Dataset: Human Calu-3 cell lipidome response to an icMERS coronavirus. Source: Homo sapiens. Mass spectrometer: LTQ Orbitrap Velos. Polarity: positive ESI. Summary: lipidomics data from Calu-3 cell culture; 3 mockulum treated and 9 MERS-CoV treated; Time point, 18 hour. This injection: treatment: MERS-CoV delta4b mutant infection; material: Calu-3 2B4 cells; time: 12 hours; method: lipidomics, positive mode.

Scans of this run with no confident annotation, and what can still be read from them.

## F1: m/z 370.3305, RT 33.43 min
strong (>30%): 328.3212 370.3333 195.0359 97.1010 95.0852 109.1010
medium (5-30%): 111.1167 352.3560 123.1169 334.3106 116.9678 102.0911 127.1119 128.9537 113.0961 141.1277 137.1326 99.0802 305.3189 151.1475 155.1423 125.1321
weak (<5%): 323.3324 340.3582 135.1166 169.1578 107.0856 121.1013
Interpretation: C22H44NO3+; most likely C22H43NO3 as [M+H]+. No structure assigned. Confidence 0.90.
Structure candidates for C22H43NO3 [M+H]+, most likely first: 2-acetamidoicosanoic acid, CCCCCCCCCCCCCCCCCCC(NC(C)=O)C(=O)O (0.19); something else (0.81)
Peaks: 370.3333 C22H44NO3+ (precursor); 334.3106 C22H40NO+ (2 H2O lost); 328.3212 C20H42NO2+ (C2H2O lost); 155.1423 C10H19O+; 151.1475 C11H19+; 141.1277 C9H17O+; 137.1326 C10H17+; 135.1166 C10H15+; 127.1119 C8H15O+; 125.1321 C9H17+; 123.1169 C9H15+; 113.0961 C7H13O+; 111.1167 C8H15+; 109.1010 C8H13+; 102.0911 C5H12NO+; 99.0802 C6H11O+; 97.1010 C7H13+; 95.0852 C7H11+

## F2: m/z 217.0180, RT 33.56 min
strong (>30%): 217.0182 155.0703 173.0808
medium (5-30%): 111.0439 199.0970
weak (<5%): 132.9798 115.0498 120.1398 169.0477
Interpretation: Fragments with one fitting formula: 111.0439 C6H7O2+. No confident formula. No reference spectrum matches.

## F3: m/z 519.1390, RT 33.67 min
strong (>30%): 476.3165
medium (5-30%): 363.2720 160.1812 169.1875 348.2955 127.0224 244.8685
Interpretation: Reads as siloxane background ion. This scan alone may not settle the call. Confidence 0.93.

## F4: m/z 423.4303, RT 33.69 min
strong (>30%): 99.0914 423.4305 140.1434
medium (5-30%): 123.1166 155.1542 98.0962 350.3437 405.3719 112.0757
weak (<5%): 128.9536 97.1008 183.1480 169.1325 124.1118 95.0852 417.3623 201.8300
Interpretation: Tentatively N-(2,2,6,6-tetramethylpiperidin-4-yl)octadecanamide, CCCCCCCCCCCCCCCCCC(=O)NC1CC(C)(C)NC(C)(C)C1 or a related isomer (C27H54N2O, [M+H]+). Confidence 0.65.
Structure candidates for C27H54N2O [M+H]+, most likely first: N-(2,2,6,6-tetramethylpiperidin-4-yl)octadecanamide, CCCCCCCCCCCCCCCCCC(=O)NC1CC(C)(C)NC(C)(C)C1 (0.65); something else (0.35)
Peaks: 423.4305 C27H55N2O+ (precursor); 155.1542 C9H19N2+; 140.1434 C9H18N+; 123.1166 C9H15+; 112.0757 C6H10NO+; 99.0914 C5H11N2+; 98.0962 C6H12N+; 97.1008 C7H13+

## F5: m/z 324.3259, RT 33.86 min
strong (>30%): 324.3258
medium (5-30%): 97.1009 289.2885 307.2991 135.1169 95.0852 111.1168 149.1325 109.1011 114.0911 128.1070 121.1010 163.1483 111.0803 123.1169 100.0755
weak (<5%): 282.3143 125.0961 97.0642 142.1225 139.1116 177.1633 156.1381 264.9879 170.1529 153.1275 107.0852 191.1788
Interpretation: C21H42NO+; most likely C21H41NO as [M+H]+. No structure assigned. Likely class: Fatty Acyls. Confidence 0.93.
Peaks: 324.3258 C21H42NO+ (precursor); 307.2991 C21H39O+ (NH3 lost); 289.2885 C21H37+ (H2O + NH3 lost); 282.3143 C19H40N+ (C2H2O lost); 177.1633 C13H21+; 170.1529 C10H20NO+; 163.1483 C12H19+; 156.1381 C9H18NO+; 153.1275 C10H17O+; 149.1325 C11H17+; 142.1225 C8H16NO+; 139.1116 C9H15O+; 135.1169 C10H15+; 128.1070 C7H14NO+; 125.0961 C8H13O+; 123.1169 C9H15+; 121.1010 C9H13+; 114.0911 C6H12NO+; 111.1168 C8H15+; 111.0803 C7H11O+; 109.1011 C8H13+; 107.0852 C8H11+; 100.0755 C5H10NO+; 97.1009 C7H13+; 97.0642 C6H9O+; 95.0852 C7H11+

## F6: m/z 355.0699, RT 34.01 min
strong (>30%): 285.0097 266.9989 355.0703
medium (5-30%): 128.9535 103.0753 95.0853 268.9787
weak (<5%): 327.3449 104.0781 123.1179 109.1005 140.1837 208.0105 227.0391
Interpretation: Reads as siloxane background ion. Confidence 0.95.

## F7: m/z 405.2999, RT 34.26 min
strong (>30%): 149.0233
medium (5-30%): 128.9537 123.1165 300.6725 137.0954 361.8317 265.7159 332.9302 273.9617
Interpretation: Tentative composition C25H41O4+. This scan alone may not settle the call. Confidence 0.79.
Peaks: 149.0233 C8H5O3+; 137.0954 C9H13O+; 123.1165 C9H15+

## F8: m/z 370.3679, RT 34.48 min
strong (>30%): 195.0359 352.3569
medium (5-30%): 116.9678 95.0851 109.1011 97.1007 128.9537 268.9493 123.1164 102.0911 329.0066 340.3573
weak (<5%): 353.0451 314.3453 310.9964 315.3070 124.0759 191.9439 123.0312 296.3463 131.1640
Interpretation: Tentative composition C23H48NO2+. This scan alone may not settle the call.

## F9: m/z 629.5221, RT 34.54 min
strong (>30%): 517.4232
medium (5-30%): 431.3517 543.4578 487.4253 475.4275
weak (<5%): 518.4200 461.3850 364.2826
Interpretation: Formula candidates: C39H69N2O4+ (score 0.09, explains 81%). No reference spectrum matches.

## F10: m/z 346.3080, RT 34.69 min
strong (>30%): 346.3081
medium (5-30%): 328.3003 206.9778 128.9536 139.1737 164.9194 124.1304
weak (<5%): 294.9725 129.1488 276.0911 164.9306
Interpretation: Tentative composition C21H41NNaO+. This ion alone may not settle the call.

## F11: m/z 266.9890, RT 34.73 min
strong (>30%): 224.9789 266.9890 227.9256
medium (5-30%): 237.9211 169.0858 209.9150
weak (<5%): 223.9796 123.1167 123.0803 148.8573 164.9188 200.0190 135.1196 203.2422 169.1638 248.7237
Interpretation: Reads as inorganic or metal-containing ion. Confidence 0.80.

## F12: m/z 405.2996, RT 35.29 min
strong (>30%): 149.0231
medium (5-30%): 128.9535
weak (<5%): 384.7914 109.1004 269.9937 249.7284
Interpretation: Tentative composition C25H41O4+. Likely class: Benzene and substituted derivatives. Confidence 0.69.
Peaks: 149.0231 C8H5O3+

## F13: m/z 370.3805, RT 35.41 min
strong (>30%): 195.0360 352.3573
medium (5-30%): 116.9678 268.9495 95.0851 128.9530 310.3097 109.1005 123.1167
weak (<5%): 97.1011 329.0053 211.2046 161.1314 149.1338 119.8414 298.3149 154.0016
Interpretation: Fragments with one fitting formula: 123.1167 C9H15+, 109.1005 C8H13+, 95.0851 C7H11+. No confident formula. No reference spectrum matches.

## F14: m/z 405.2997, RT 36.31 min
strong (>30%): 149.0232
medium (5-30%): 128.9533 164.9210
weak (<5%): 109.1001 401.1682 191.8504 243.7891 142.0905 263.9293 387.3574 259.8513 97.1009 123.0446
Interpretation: Tentative composition C25H41O4+. Likely class: Benzene and substituted derivatives. This scan alone may not settle the call. Confidence 0.73.
Peaks: 149.0232 C8H5O3+

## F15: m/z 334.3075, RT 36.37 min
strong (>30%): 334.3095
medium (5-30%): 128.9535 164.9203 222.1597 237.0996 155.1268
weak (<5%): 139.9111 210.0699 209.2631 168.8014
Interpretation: Tentative composition C20H41NNaO+. This ion alone may not settle the call.
